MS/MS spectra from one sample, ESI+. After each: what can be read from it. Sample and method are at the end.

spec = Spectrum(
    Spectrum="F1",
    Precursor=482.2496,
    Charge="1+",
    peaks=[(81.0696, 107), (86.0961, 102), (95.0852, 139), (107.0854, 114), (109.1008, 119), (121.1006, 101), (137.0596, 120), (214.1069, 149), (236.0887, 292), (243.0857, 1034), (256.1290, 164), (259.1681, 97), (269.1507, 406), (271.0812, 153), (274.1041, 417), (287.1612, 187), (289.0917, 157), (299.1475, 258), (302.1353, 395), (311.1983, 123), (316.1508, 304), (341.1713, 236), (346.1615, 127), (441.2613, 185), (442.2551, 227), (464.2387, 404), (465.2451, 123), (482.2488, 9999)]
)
Losses from the precursor: H2O to 464.2387. Candidate ion formulas, none certain: C21H41NO9P+ (score 0.61, explains 92%); C26H37NNaO6+ (score 0.30, explains 92%). Top candidate: [M+H]+ of C21H40NO9P. Under C21H41NO9P+: main product ions: 464.2387 C21H39NO8P+, 346.1615 C12H29NO8P+, 341.1713 C14H30O7P+, 316.1508 C11H27NO7P+, 311.1983 C14H32O5P+, 302.1353 C10H25NO7P+, 299.1475 C15H23O6+, 287.1612 C11H28O6P+, 274.1041 C8H21NO7P+, 269.1507 C11H26O5P+, 259.1681 C17H23O2+, 243.0857 C11H15O6+, 214.1069 C10H16NO4+, 137.0596 C8H9O2+, 109.1008 C8H13+, 107.0854 C8H11+, 95.0852 C7H11+, 86.0961 C5H12N+, 81.0696 C6H9+. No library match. Retention time: 5.3 min.

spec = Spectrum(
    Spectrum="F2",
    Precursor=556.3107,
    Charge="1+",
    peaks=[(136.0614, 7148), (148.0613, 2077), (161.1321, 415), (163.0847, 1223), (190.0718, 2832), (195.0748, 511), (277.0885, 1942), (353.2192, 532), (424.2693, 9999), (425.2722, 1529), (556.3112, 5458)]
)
Losses from the precursor: C5H8O4 to 424.2693. Small ions: 148.0613 C6H6N5+, 136.0614 C5H6N5+. Possible markers: 136.0614 (protonated adenine). Formula: undetermined. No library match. Retention time: 5.4 min.

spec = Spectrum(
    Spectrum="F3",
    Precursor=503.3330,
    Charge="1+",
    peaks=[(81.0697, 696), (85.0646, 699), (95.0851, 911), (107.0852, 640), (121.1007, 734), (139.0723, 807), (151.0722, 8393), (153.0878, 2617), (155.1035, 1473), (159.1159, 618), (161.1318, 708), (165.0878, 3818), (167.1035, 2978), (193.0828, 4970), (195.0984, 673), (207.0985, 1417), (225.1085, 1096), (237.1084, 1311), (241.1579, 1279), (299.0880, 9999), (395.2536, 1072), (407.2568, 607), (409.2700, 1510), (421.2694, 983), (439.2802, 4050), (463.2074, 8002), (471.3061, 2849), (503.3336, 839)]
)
Losses from the precursor: CH4O to 471.3061. Small ions: 161.1318 C12H17+, 159.1159 C12H15+, 107.0852 C8H11+, 95.0851 C7H11+, 85.0646 C5H9O+, 81.0697 C6H9+. Formula: undetermined. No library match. Retention time: 5.7 min.

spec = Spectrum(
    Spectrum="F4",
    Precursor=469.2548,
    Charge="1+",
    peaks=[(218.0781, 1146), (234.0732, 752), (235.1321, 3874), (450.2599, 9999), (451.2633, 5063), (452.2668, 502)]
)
Composition C26H38NaO6+; not identified further. Another ion of the same compound would help confirm this. Some main peaks are unassigned, so the spectrum may be mixed. Retention time: 5.8 min.

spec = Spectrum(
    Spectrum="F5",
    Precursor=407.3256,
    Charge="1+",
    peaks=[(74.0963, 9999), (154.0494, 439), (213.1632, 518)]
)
Ion C24H43N2O3+, likely [M+H]+ of C24H42N2O3; structure open. This scan alone may not settle the call. Retention time: 6.0 min.
Annotated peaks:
74.0963 C4H12N+
154.0494 C7H8NO3+
213.1632 C16H21+ (C8H22N2O3 lost)

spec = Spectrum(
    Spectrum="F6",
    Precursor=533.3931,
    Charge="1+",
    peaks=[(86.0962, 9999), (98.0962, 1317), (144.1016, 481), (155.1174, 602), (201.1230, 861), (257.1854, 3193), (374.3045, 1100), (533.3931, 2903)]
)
Ion C31H53N2O5+, likely [M+H]+ of C31H52N2O5; structure open. Retention time: 6.0 min.
Annotated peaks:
86.0962 C5H12N+
98.0962 C6H12N+
144.1016 C7H14NO2+
155.1174 C8H15N2O+
201.1230 C9H17N2O3+
257.1854 C13H25N2O3+
374.3045 C24H40NO2+ (C7H13NO3 lost)
533.3931 C31H53N2O5+ (precursor)

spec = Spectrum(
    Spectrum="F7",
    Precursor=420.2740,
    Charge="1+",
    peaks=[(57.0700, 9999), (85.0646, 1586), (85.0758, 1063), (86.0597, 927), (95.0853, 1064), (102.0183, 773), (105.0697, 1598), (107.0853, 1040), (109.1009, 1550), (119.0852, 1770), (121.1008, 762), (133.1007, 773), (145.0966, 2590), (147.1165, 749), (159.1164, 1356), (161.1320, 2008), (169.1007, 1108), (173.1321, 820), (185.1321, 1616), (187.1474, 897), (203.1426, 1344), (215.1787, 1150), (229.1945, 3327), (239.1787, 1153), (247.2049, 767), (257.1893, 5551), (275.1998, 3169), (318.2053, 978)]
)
Tentative composition C24H38NO5+. Retention time: 7.0 min.
Annotated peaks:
57.0700 C4H9+
85.0646 C5H9O+
86.0597 C4H8NO+
95.0853 C7H11+
102.0183 C3H4NO3+
105.0697 C8H9+
107.0853 C8H11+
109.1009 C8H13+
119.0852 C9H11+
133.1007 C10H13+
147.1165 C11H15+
159.1164 C12H15+
161.1320 C12H17+
169.1007 C13H13+
173.1321 C13H17+
185.1321 C14H17+
187.1474 C14H19+
203.1426 C14H19O+
215.1787 C16H23+
229.1945 C17H25+ (C7H13NO5 lost)
239.1787 C18H23+ (C6H15NO5 lost)
247.2049 C17H27O+ (C7H11NO4 lost)
257.1893 C18H25O+ (C6H13NO4 lost)
275.1998 C18H27O2+ (C6H11NO3 lost)
318.2053 C19H28NO3+ (C5H10O2 lost)

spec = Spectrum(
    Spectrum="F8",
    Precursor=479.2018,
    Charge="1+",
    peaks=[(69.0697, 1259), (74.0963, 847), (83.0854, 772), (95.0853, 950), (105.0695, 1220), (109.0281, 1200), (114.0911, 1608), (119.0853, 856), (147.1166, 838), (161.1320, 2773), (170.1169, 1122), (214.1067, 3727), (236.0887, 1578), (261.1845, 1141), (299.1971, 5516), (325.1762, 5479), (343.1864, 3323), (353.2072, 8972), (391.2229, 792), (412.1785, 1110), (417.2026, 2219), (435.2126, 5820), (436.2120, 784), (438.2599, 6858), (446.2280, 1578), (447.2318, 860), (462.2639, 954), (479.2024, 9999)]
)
Ion C26H32NaO7+, likely [M+Na]+ of C26H32O7; structure open. Retention time: 7.2 min.
Annotated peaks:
69.0697 C5H9+
83.0854 C6H11+
95.0853 C7H11+
105.0695 C8H9+
109.0281 C6H5O2+
119.0853 C9H11+
147.1166 C11H15+
161.1320 C12H17+
261.1845 C17H25O2+
299.1971 C18H28NaO2+ (C8H4O5 lost)
325.1762 C19H26NaO3+ (C7H6O4 lost)
343.1864 C19H28NaO4+ (C7H4O3 lost)
391.2229 C24H32NaO3+ (C2O4 lost)
417.2026 C25H30NaO4+ (CH2O3 lost)
435.2126 C25H32NaO5+ (CO2 lost)
479.2024 C26H32NaO7+ (precursor)

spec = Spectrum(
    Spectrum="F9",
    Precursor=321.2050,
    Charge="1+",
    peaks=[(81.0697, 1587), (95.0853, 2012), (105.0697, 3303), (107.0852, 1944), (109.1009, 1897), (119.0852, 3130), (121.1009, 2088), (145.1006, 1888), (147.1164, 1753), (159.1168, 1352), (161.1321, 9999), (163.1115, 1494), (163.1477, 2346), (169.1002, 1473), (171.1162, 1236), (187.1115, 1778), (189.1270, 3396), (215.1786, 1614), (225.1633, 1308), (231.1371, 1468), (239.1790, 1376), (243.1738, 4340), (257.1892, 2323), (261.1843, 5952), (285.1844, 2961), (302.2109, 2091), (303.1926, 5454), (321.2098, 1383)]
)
Ion C19H29O4+, likely [M+H]+ of C19H28O4; structure open. Retention time: 7.2 min.
Annotated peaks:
81.0697 C6H9+
95.0853 C7H11+
105.0697 C8H9+
107.0852 C8H11+
109.1009 C8H13+
119.0852 C9H11+
145.1006 C11H13+ (C8H16O4 lost)
147.1164 C11H15+ (C8H14O4 lost)
159.1168 C12H15+ (C7H14O4 lost)
161.1321 C12H17+ (C7H12O4 lost)
163.1115 C11H15O+ (C8H14O3 lost)
163.1477 C12H19+ (C7H10O4 lost)
169.1002 C13H13+ (C6H16O4 lost)
171.1162 C13H15+ (C6H14O4 lost)
187.1115 C13H15O+ (C6H14O3 lost)
189.1270 C13H17O+ (C6H12O3 lost)
215.1786 C16H23+ (C3H6O4 lost)
225.1633 C17H21+ (C2H8O4 lost)
231.1371 C15H19O2+ (C4H10O2 lost)
239.1790 C18H23+ (CH6O4 lost)
243.1738 C17H23O+ (C2H6O3 lost)
257.1892 C18H25O+ (CH2O2 + H2O lost)
261.1843 C17H25O2+ (C2H4O2 lost)
285.1844 C19H25O2+ (2 H2O lost)

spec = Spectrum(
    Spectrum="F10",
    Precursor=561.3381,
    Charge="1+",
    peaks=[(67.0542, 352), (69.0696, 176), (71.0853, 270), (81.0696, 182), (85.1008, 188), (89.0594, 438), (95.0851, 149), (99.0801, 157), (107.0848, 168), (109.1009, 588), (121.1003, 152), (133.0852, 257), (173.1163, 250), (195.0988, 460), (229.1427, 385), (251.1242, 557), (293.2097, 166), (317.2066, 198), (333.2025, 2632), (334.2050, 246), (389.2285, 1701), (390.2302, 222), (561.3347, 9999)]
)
Small ions: 133.0852 C6H13O3+, 109.1009 C8H13+, 107.0848 C8H11+, 99.0801 C6H11O+, 95.0851 C7H11+, 89.0594 C4H9O2+, 85.1008 C6H13+, 81.0696 C6H9+, 71.0853 C5H11+, 69.0696 C5H9+, 67.0542 C5H7+. Possible markers: 89.0594 (polyethylene glycol unit). Formula: undetermined. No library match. Retention time: 7.3 min.

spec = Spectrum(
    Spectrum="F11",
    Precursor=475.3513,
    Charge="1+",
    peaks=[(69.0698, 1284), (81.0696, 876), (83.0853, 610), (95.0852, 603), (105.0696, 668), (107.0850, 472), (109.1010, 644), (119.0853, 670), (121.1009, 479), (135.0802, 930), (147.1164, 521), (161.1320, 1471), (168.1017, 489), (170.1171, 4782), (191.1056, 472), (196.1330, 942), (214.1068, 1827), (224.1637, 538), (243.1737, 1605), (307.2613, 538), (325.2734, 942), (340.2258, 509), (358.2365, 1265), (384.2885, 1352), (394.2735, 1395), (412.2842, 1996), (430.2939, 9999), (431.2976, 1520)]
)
Tentative composition C28H47N2O4+. Retention time: 7.5 min.
Annotated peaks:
69.0698 C5H9+
81.0696 C6H9+
83.0853 C6H11+
95.0852 C7H11+
105.0696 C8H9+
107.0850 C8H11+
109.1010 C8H13+
119.0853 C9H11+
135.0802 C9H11O+
147.1164 C11H15+
161.1320 C12H17+
168.1017 C9H14NO2+
170.1171 C9H16NO2+
191.1056 C12H15O2+
196.1330 C11H18NO2+
214.1068 C10H16NO4+
224.1637 C13H22NO2+
243.1737 C17H23O+
307.2613 C20H35O2+ (C8H12N2O2 lost)
325.2734 C20H37O3+ (C8H10N2O lost)
358.2365 C22H32NO3+ (C6H15NO lost)
384.2885 C25H38NO2+ (C3H9NO2 lost)
394.2735 C26H36NO2+ (C2H11NO2 lost)
412.2842 C26H38NO3+ (C2H9NO lost)
430.2939 C26H40NO4+ (C2H7N lost)

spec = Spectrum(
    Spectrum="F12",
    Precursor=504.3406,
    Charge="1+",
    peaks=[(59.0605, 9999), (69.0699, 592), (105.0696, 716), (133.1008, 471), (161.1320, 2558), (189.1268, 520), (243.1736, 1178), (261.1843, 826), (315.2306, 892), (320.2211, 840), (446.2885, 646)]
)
Small ions: 161.1320 C12H17+, 105.0696 C8H9+, 69.0699 C5H9+, 59.0605 C2H7N2+. Candidate ion formulas, none certain: C28H46N3O5+ (score 0.12, explains 100%). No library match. Retention time: 7.7 min.

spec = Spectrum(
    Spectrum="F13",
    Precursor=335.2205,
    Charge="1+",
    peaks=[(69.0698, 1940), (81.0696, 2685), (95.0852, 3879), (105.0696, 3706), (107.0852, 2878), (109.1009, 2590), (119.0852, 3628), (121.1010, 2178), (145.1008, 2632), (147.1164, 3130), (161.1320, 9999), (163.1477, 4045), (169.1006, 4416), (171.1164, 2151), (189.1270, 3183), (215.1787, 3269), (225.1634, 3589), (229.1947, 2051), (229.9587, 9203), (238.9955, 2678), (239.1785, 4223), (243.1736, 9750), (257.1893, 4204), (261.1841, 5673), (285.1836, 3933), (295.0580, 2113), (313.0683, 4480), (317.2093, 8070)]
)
Ion C20H31O4+, likely [M+H]+ of C20H30O4; structure open. Retention time: 7.7 min.
Annotated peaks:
69.0698 C5H9+
81.0696 C6H9+
95.0852 C7H11+
105.0696 C8H9+
107.0852 C8H11+
109.1009 C8H13+
119.0852 C9H11+
145.1008 C11H13+ (C9H18O4 lost)
147.1164 C11H15+ (C9H16O4 lost)
161.1320 C12H17+ (C8H14O4 lost)
163.1477 C12H19+ (C8H12O4 lost)
169.1006 C13H13+ (C7H18O4 lost)
171.1164 C13H15+ (C7H16O4 lost)
189.1270 C13H17O+ (C7H14O3 lost)
215.1787 C16H23+ (C4H8O4 lost)
225.1634 C17H21+ (C3H10O4 lost)
229.1947 C17H25+ (C3H6O4 lost)
239.1785 C18H23+ (C2H8O4 lost)
243.1736 C17H23O+ (C3H8O3 lost)
257.1893 C18H25O+ (C2H6O3 lost)
261.1841 C17H25O2+ (C3H6O2 lost)
285.1836 C19H25O2+ (CH6O2 lost)
317.2093 C20H29O3+ (H2O lost)

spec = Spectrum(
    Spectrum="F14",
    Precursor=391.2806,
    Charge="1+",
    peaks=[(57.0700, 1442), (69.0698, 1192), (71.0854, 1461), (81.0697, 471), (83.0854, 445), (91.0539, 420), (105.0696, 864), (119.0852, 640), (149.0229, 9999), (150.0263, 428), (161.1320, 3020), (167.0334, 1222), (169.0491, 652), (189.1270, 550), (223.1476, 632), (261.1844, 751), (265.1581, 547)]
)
Tentative composition C22H40NaO4+. Retention time: 7.8 min.

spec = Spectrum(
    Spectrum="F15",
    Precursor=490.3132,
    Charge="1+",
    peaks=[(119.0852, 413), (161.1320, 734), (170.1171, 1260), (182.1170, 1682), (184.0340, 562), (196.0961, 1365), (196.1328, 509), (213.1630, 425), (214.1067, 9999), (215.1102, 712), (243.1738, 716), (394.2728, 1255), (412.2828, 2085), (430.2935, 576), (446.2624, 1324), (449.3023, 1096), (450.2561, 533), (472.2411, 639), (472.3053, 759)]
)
Candidate ion formulas, none certain: C28H44NO6+ (score 0.56, explains 71%). Under C28H44NO6+: assigned ions: 472.3053 C28H42NO5+, 430.2935 C26H40NO4+, 412.2828 C26H38NO3+, 394.2728 C26H36NO2+, 243.1738 C17H23O+, 214.1067 C10H16NO4+, 213.1630 C16H21+, 196.1328 C11H18NO2+, 196.0961 C10H14NO3+, 182.1170 C10H16NO2+, 170.1171 C9H16NO2+, 161.1320 C12H17+, 119.0852 C9H11+. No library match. Retention time: 7.9 min.

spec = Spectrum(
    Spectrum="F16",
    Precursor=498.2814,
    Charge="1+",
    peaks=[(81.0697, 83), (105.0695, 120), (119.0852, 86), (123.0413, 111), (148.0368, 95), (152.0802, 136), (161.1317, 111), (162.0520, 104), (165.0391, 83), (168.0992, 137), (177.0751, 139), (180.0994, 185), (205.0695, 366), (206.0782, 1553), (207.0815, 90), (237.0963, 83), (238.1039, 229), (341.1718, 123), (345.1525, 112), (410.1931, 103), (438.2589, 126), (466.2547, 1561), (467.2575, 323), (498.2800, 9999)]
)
Tentative composition C27H41NNaO6+. This scan alone may not settle the call. Retention time: 7.9 min.
Annotated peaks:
81.0697 C6H9+
105.0695 C8H9+
119.0852 C9H11+
123.0413 C5H8NaO2+
148.0368 C6H7NNaO2+
161.1317 C12H17+
162.0520 C7H9NNaO2+
165.0391 C5H9O6+
168.0992 C7H15NNaO2+
177.0751 C7H13O5+
180.0994 C8H15NNaO2+
205.0695 C8H13O6+
206.0782 C9H13NNaO3+
238.1039 C10H17NNaO4+
341.1718 C19H26NaO4+ (C8H15NO2 lost)
410.1931 C22H29NNaO5+ (C5H12O lost)
438.2589 C25H37NNaO4+ (C2H4O2 lost)
466.2547 C26H37NNaO5+ (CH4O lost)
498.2800 C27H41NNaO6+ (precursor)

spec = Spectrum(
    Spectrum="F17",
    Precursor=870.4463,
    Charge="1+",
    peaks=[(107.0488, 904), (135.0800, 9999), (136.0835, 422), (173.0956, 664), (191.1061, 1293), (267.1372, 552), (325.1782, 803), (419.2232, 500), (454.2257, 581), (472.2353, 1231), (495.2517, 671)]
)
Small ions: 135.0800 C9H11O+, 107.0488 C7H7O+. Formula: undetermined. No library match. Retention time: 8.0 min.

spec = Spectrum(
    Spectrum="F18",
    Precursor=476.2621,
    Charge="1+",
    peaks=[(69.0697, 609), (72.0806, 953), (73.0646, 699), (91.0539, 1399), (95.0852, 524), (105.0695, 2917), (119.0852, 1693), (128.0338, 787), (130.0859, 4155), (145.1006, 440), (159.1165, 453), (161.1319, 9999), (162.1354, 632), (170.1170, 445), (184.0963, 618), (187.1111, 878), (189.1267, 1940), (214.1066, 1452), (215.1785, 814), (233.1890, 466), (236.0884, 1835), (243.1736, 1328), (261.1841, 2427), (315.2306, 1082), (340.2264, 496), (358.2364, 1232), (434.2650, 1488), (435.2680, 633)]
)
Candidate ion formulas, none certain: C26H38NO7+ (score 0.66, explains 94%). Under C26H38NO7+: fragment formulas: 358.2364 C22H32NO3+, 340.2264 C22H30NO2+, 315.2306 C21H31O2+, 261.1841 C17H25O2+, 243.1736 C17H23O+, 233.1890 C16H25O+, 215.1785 C16H23+, 214.1066 C10H16NO4+, 189.1267 C13H17O+, 187.1111 C13H15O+, 184.0963 C9H14NO3+, 170.1170 C9H16NO2+, 161.1319 C12H17+, 159.1165 C12H15+, 145.1006 C11H13+, 119.0852 C9H11+, 105.0695 C8H9+, 95.0852 C7H11+, 91.0539 C7H7+, 73.0646 C4H9O+, 69.0697 C5H9+. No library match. Retention time: 8.0 min.

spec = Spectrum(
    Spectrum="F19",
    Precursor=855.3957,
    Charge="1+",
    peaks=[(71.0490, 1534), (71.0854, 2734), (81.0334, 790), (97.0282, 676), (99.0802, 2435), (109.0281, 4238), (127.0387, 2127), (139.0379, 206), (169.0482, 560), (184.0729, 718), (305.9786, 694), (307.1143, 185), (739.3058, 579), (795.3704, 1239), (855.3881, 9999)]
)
Small ions: 127.0387 C6H7O3+, 109.0281 C6H5O2+, 99.0802 C6H11O+, 97.0282 C5H5O2+, 81.0334 C5H5O+, 71.0854 C5H11+, 71.0490 C4H7O+. Formula: undetermined. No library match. Retention time: 8.3 min.

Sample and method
Species: Alternaria
Instrument: Q Exactive
Method: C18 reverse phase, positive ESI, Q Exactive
Material: fungal culture extract
Time: 3 weeks
Extract: ethyl acetate
Dataset: Chemical and Genetic Fungal Diversity
MassIVE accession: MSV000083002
